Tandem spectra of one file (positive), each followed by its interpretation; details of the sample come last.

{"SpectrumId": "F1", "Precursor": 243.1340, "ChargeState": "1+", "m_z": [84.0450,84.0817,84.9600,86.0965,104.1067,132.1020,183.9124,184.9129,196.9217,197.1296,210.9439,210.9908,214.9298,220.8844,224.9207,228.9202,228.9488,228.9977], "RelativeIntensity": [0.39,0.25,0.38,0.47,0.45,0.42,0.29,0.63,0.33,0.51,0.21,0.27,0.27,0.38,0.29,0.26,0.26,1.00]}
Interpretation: Losses from the precursor: CH2O2 to 197.1296. Small ions: 132.1020 C6H14NO2+, 104.1067 C5H14NO+, 86.0965 C5H12N+. Often a marker: 104.1067 (choline), 86.0965 (leucine or isoleucine immonium); isomers are possible. The spectrum may be mixed. RT 403 s. Collision energy 32.

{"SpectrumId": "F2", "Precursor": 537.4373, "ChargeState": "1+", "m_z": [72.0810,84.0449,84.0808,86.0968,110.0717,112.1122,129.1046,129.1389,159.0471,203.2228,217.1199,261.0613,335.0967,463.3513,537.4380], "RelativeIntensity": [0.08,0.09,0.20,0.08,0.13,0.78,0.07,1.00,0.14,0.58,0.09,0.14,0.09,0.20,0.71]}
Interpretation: Small ions: 129.1389 C7H17N2+, 112.1122 C7H14N+, 110.0717 C5H8N3+, 86.0968 C5H12N+, 84.0808 C5H10N+, 84.0449 C4H6NO+, 72.0810 C4H10N+. Often a marker: 84.0808 (lysine or pipecolate immonium); isomers are possible. Ranked ion formulas (unconfirmed): C30H57N4O4+ (score 0.32, explains 73%). RT 403 s. Collision energy 32.

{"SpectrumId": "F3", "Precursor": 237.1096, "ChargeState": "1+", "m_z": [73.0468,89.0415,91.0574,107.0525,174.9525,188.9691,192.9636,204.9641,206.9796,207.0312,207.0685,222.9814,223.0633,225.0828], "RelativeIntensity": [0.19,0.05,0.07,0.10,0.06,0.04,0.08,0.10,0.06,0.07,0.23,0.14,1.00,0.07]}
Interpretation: Reads as siloxane background ion. The spectrum may be mixed. RT 403 s. Collision energy 32.

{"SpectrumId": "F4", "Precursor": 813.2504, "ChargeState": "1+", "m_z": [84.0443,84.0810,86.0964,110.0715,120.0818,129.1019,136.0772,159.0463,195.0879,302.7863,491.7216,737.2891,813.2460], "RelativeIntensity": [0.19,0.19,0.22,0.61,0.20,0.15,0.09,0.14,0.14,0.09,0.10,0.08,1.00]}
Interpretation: Small ions: 129.1019 C6H13N2O+, 110.0715 C5H8N3+, 86.0964 C5H12N+, 84.0810 C5H10N+, 84.0443 C4H6NO+. Often a marker: 110.0715 (histidine immonium), 86.0964 (leucine or isoleucine immonium), 84.0810 (lysine or pipecolate immonium); isomers are possible. RT 404 s. Collision energy 32.

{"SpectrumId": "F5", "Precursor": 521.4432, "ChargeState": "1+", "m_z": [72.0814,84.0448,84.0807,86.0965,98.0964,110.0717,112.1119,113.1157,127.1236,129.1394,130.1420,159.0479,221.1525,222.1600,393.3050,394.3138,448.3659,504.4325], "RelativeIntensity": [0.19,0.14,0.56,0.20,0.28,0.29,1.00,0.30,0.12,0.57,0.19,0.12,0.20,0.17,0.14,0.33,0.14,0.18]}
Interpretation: Small ions: 127.1236 C7H15N2+, 112.1119 C7H14N+, 110.0717 C5H8N3+, 98.0964 C6H12N+, 86.0965 C5H12N+, 84.0807 C5H10N+, 84.0448 C4H6NO+. Often a marker: 110.0717 (histidine immonium), 86.0965 (leucine or isoleucine immonium), 84.0807 (lysine or pipecolate immonium); isomers are possible. RT 404 s. Collision energy 32.

{"SpectrumId": "F6", "Precursor": 481.3274, "ChargeState": "1+", "m_z": [60.0452,70.0659,72.0812,84.0442,84.0817,86.0964,110.0572,110.0714,120.0802,129.1031,201.1250,302.7967,334.2412,352.2545,418.3002,436.3056,436.4330,481.3303], "RelativeIntensity": [0.04,0.02,0.03,0.03,0.09,0.05,0.02,0.10,0.02,0.03,0.03,0.04,0.03,0.07,0.04,0.31,0.02,1.00], "ion": ["C2H6NO+","C4H8N+","C4H10N+","C4H6NO+","C5H10N+","C5H12N+","","","C8H10N+","C6H13N2O+","","","C23H30N2+•","","","C25H42NO5+ (loss of CH3NO)","","C26H45N2O6+ precursor"]}
Interpretation: Tentative composition C26H45N2O6+. This scan alone may not settle the call. RT 404 s. Collision energy 32.

{"SpectrumId": "F7", "Precursor": 488.2763, "ChargeState": "1+", "m_z": [70.0652,72.0810,84.0449,84.0814,86.0964,87.1002,102.0554,110.0722,129.1031,132.1028,185.1673,197.1300,227.0711,244.1379,328.1981,369.6577,444.2870,488.2757], "RelativeIntensity": [0.24,1.00,0.53,0.29,0.90,0.19,0.58,0.18,0.19,0.30,0.19,0.17,0.16,0.19,0.17,0.18,0.40,0.43], "ion": ["C4H8N+","C4H10N+","C4H6NO+","C5H10N+","C5H12N+","","C4H8NO2+","C5H8N3+","C6H13N2O+","C6H14NO2+","","","C14H11O3+","","","","C25H38N3O4+ (loss of CO2)","C26H38N3O6+ precursor"]}
Interpretation: Tentative composition C26H38N3O6+. This ion alone may not settle the call. The spectrum may be mixed. RT 404 s. Collision energy 32.

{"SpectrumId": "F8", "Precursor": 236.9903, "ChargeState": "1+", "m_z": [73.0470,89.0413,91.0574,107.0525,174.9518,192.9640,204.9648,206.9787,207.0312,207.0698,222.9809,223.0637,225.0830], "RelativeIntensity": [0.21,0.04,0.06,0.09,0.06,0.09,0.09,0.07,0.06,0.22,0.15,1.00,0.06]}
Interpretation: Reads as siloxane background ion. The spectrum may be mixed. RT 405 s. Collision energy 32.

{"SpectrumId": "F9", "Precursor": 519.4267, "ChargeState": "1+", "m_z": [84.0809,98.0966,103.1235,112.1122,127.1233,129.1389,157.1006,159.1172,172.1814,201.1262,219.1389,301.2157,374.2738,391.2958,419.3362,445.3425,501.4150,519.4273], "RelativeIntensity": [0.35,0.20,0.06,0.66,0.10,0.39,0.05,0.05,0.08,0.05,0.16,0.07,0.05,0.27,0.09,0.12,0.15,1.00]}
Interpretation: Small ions: 172.1814 C9H22N3+, 159.1172 C12H15+, 129.1389 C7H17N2+, 127.1233 C7H15N2+, 112.1122 C7H14N+, 103.1235 C5H15N2+, 98.0966 C6H12N+, 84.0809 C5H10N+. Often a marker: 84.0809 (lysine or pipecolate immonium); isomers are possible. Ranked ion formulas (unconfirmed): C30H55N4O3+ (score 0.45, explains 81%). RT 406 s. Collision energy 32.

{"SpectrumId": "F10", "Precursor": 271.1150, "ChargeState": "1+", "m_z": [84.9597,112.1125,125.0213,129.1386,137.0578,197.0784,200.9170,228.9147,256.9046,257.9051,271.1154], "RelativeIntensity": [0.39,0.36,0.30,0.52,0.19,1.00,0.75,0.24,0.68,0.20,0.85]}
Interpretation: Small ions: 112.1125 C7H14N+. RT 406 s. Collision energy 32.

{"SpectrumId": "F11", "Precursor": 506.2865, "ChargeState": "1+", "m_z": [81.0702,83.0605,84.0806,93.0443,95.0603,110.0714,112.0869,156.0771,217.1218,442.2700,460.2816,462.2962,488.2779,506.2867], "RelativeIntensity": [0.01,0.03,0.01,0.02,0.04,0.40,0.03,0.19,0.01,0.03,0.18,0.03,0.02,1.00], "ion": ["","C4H7N2+","","C5H5N2+","C5H7N2+","C5H8N3+","C5H10N3+","C6H10N3O2+","","C25H36N3O4+ (loss of CH2O2 + H2O)","C25H38N3O5+ (loss of CH2O2)","C25H40N3O5+ (loss of CO2)","","C26H40N3O7+ precursor"]}
Interpretation: Ion C26H40N3O7+, likely [M+H]+ of C26H39N3O7; structure open. RT 406 s. Collision energy 32.

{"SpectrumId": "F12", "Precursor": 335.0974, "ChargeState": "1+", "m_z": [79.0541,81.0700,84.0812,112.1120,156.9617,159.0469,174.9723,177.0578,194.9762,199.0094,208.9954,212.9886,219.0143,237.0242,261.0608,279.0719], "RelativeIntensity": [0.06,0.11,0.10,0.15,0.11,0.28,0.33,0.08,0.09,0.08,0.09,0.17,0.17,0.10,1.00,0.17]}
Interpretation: Small ions: 112.1120 C7H14N+, 84.0812 C5H10N+, 81.0700 C6H9+, 79.0541 C6H7+. Ranked ion formulas (unconfirmed): C10H21N2NaO7P+ (score 0.47, explains 87%). The spectrum may be mixed. RT 407 s. Collision energy 32.

{"SpectrumId": "F13", "Precursor": 260.1856, "ChargeState": "1+", "m_z": [55.0545,58.0654,81.0697,83.0856,84.0808,85.0285,98.0965,112.1121,121.0884,129.1389,157.1015,173.1311,201.1158,202.1610,210.1727,219.1378,251.2105,252.2050], "RelativeIntensity": [0.21,0.55,0.14,0.28,0.59,0.47,0.29,1.00,0.24,0.11,0.07,0.24,0.11,0.44,0.71,0.22,0.13,0.26], "ion": ["C4H7+","C3H8N+","C6H9+ (loss of C7H17NO4)","C6H11+ (loss of C7H15NO4)","C5H10N+ (loss of C8H16O4)","C4H5O2+ (loss of C9H21NO2)","C6H12N+ (loss of C7H14O4)","C7H14N+ (loss of C6H12O4)","C8H11N+•","","C12H13+ (loss of CH13NO4)","","","","","","",""]}
Interpretation: Tentative composition C13H26NO4+. The spectrum may be mixed. RT 407 s. Collision energy 32.

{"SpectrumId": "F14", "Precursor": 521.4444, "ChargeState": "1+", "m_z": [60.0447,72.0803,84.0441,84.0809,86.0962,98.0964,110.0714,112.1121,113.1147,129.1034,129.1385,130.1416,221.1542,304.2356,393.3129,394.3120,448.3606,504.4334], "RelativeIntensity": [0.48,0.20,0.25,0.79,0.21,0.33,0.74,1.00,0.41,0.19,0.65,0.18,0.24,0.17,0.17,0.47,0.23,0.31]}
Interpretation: Small ions: 129.1385 C7H17N2+, 112.1121 C7H14N+, 110.0714 C5H8N3+, 98.0964 C6H12N+, 86.0962 C5H12N+, 84.0809 C5H10N+, 84.0441 C4H6NO+, 72.0803 C4H10N+, 60.0447 C2H6NO+. Often a marker: 110.0714 (histidine immonium), 86.0962 (leucine or isoleucine immonium), 84.0809 (lysine or pipecolate immonium); isomers are possible. RT 407 s. Collision energy 32.

{"SpectrumId": "F15", "Precursor": 661.3410, "ChargeState": "1+", "m_z": [70.0652,72.0811,84.0445,84.0810,86.0964,101.0711,110.0719,129.1034,159.0477,185.1673,197.9746,217.7700,565.1343,636.8263], "RelativeIntensity": [0.28,0.53,0.75,0.56,1.00,0.20,1.00,0.44,0.27,0.25,0.19,0.19,0.23,0.20], "ion": ["C4H8N+","C4H10N+","C4H6NO+","C5H10N+","C5H12N+","C4H9N2O+","C5H8N3+","","","","","","",""]}
Interpretation: Tentatively CCC(C)C(NC(=O)C(CCC(=O)O)NC(=O)C(CCC(=O)O)NC(=O)C(NC(=O)C(N)C(C)C)C(C)O)C(=O)NC(C)C(=O)O or a related isomer (C28H48N6O12, [M+H]+). This scan alone may not settle the call. The spectrum may be mixed. RT 407 s. Collision energy 32.

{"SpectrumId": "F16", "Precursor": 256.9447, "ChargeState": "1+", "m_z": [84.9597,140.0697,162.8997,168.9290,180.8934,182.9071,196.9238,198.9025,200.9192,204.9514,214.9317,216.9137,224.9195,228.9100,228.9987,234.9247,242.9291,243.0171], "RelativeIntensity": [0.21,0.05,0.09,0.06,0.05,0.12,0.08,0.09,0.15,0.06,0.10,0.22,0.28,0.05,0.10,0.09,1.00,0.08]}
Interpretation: Reads as inorganic or metal-containing ion. RT 408 s. Collision energy 32.

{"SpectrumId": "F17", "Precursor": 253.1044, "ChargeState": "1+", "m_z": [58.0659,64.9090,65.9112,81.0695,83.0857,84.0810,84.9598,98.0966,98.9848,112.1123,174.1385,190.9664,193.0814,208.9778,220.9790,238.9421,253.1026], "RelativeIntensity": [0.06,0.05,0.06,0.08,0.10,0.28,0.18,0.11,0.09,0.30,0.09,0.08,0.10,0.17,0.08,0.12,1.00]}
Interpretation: Reads as inorganic or metal-containing ion. This scan alone may not settle the call. RT 408 s. Collision energy 32.

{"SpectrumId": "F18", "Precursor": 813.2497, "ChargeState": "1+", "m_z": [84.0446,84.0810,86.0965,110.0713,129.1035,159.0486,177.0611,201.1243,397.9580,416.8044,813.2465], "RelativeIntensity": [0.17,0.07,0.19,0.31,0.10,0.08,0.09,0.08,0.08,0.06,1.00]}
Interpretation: Small ions: 110.0713 C5H8N3+, 86.0965 C5H12N+, 84.0810 C5H10N+, 84.0446 C4H6NO+. Often a marker: 110.0713 (histidine immonium), 86.0965 (leucine or isoleucine immonium), 84.0810 (lysine or pipecolate immonium); isomers are possible. RT 408 s. Collision energy 32.

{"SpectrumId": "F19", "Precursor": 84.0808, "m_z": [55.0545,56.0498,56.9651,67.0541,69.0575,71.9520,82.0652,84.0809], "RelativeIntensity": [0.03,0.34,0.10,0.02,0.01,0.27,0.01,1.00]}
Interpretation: Ion formula C5H10N+; adduct and structure open. This scan alone may not settle the call. The spectrum may be mixed. RT 408 s. Collision energy 32.

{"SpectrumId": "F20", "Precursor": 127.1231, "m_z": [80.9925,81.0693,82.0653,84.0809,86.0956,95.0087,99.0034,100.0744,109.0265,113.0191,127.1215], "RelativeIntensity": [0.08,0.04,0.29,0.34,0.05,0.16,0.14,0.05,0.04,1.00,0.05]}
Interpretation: Tentative composition C7H15N2+. The call may need more than this one scan. Much of the strong signal is not assigned to this ion. The spectrum may be mixed. RT 408 s. Collision energy 32.

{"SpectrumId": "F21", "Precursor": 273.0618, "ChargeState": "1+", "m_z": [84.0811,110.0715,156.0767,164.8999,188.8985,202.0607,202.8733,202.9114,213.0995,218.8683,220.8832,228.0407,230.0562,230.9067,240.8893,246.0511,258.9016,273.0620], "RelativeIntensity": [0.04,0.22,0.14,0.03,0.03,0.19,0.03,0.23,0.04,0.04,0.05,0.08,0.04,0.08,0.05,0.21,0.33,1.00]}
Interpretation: Losses from the precursor: HCN to 246.0511. Small ions: 84.0811 C5H10N+. The spectrum may be mixed. RT 410 s. Collision energy 32.

{"SpectrumId": "F22", "Precursor": 479.3116, "ChargeState": "1+", "m_z": [60.0446,72.0810,84.0444,84.0808,86.0965,110.0714,115.0501,129.1027,130.0498,130.0661,147.0762,157.0616,159.0918,192.1389,237.1603,350.2338,434.2884,479.3119], "RelativeIntensity": [0.12,0.03,0.07,0.12,0.04,0.22,0.04,0.09,0.04,0.04,0.04,0.03,0.09,0.03,0.04,0.04,0.23,1.00], "ion": ["C2H6NO+","C4H10N+","C4H6NO+","C5H10N+","C5H12N+","","C4H7N2O2+","C6H13N2O+","C5H8NO3+","C9H8N+","C5H11N2O3+","C6H9N2O3+","C10H11N2+","C12H18NO+","C13H21N2O2+","C20H32NO4+ (loss of C6H11NO2)","","C26H43N2O6+ precursor"]}
Interpretation: Ion formula C26H43N2O6+; adduct and structure open. This scan alone may not settle the call. The spectrum may be mixed. RT 410 s. Collision energy 32.

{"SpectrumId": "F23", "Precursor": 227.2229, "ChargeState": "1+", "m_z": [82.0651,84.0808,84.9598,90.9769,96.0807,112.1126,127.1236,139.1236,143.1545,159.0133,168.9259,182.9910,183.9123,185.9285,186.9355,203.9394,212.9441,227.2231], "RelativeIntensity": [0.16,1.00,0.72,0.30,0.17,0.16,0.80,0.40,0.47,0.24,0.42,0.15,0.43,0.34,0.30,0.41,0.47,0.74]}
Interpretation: Tentative composition C12H27N4+. The spectrum may be mixed. RT 411 s. Collision energy 32.

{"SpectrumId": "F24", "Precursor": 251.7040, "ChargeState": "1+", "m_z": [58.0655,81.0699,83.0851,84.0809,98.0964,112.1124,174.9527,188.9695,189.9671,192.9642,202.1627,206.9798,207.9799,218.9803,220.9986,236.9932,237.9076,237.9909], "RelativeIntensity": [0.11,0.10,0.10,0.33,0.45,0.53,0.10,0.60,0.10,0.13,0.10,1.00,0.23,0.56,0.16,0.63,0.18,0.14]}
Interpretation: Unknown. The spectrum may be mixed. RT 412 s. Collision energy 32.

{"SpectrumId": "F25", "Precursor": 260.1856, "ChargeState": "1+", "m_z": [55.0547,58.0654,81.0699,83.0856,84.0809,85.0282,98.0966,112.1122,121.0889,129.1401,173.1305,183.9150,185.9305,202.1613,210.1727,213.9619,219.1377,252.2038], "RelativeIntensity": [0.21,0.54,0.15,0.28,0.55,0.28,0.29,1.00,0.26,0.09,0.33,0.08,0.08,0.44,0.73,0.07,0.22,0.21], "ion": ["C4H7+","C3H8N+","C6H9+ (loss of C7H17NO4)","C6H11+ (loss of C7H15NO4)","C5H10N+ (loss of C8H16O4)","C4H5O2+ (loss of C9H21NO2)","C6H12N+ (loss of C7H14O4)","C7H14N+ (loss of C6H12O4)","C8H11N+•","","","","","","","","",""]}
Interpretation: Tentative composition C13H26NO4+. The spectrum may be mixed. RT 412 s. Collision energy 32.

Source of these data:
Organism: Homo sapiens
MS platform: Thermo Q Exactive HF-X Orbitrap
Material: seminal plasma
Birth outcome: Not-live birth
Clinical group: low semen quality
Sample: seminal quality: LSQ; chromatography: Reversed phase; Acquity UPLC HSS T3 C18 (100 x 2.1mm, 1.8um)
Project: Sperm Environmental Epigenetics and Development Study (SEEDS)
